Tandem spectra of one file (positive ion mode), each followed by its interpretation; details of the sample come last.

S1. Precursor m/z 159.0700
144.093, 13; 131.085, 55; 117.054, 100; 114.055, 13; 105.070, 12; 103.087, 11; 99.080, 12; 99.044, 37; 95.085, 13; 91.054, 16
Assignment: Reads as inorganic or metal-containing ion. A better scan would help confirm this. Observed at 4.9 min.

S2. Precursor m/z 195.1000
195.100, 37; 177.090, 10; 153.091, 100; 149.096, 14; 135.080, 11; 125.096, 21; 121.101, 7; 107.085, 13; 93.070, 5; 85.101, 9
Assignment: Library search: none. No formula scored well. Neutral losses: H2O to 177.090. Small ions: 149.096 C10H13O+, 135.080 C9H11O+, 125.096 C8H13O+, 121.101 C9H13+, 107.085 C8H11+, 93.070 C7H9+, 85.101 C6H13+. Observed at 4.8 min.

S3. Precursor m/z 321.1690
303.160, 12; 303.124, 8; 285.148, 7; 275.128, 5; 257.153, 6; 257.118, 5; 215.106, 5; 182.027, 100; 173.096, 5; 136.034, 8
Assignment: Best ion formula, uncertain: C18H25O5+. Much of the strong signal is not assigned to this ion. Observed at 4.9 min.

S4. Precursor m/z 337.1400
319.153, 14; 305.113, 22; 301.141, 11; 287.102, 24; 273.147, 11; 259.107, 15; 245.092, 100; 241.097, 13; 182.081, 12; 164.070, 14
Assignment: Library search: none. No formula scored well. Neutral losses: CH4O to 305.113. Observed at 4.9 min.

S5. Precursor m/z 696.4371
679.404, 2; 181.085, 2; 177.112, 18 C8H17O4+; 175.097, 2; 133.086, 68 C6H13O3+; 131.070, 8 C6H11O3+; 107.085, 2; 95.049, 2; 89.060, 100 C4H9O2+; 87.044, 17 C4H7O2+
Assignment: [M+NH4]+ of C30H62O16, probably HO-PEG15-OH, OCCOCCOCCOCCOCCOCCOCCOCCOCCOCCOCCOCCOCCOCCOCCO. Likely class: Organooxygen compounds. Observed at 4.9 min.
Ranked candidates for C30H62O16 [M+NH4]+: HO-PEG15-OH, OCCOCCOCCOCCOCCOCCOCCOCCOCCOCCOCCOCCOCCOCCOCCO (0.89); not listed (0.11)

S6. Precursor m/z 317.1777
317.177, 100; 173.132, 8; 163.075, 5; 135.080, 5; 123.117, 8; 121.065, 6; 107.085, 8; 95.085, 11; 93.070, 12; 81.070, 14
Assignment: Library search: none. Ranked ion formulas (unconfirmed): C16H29O4S+, score 0.64. If right, neutral C16H28O4S, [M+H]+. Under C16H29O4S+: fragments: 173.132 C13H17+, 163.075 C10H11O2+, 135.080 C9H11O+, 123.117 C9H15+, 121.065 C8H9O+, 107.085 C8H11+, 95.085 C7H11+, 93.070 C7H9+, 81.070 C6H9+. Observed at 4.9 min.

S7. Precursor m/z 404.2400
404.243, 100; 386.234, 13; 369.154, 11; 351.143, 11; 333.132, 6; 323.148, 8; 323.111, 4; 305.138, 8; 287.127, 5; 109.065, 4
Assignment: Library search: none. No formula scored well. Small ions: 109.065 C7H9O+. Observed at 4.8 min.

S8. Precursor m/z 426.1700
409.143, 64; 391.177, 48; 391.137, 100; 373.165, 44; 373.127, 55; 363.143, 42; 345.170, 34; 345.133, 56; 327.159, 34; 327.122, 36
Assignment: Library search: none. No formula scored well. Neutral losses: NH3 to 409.143. Observed at 4.8 min.
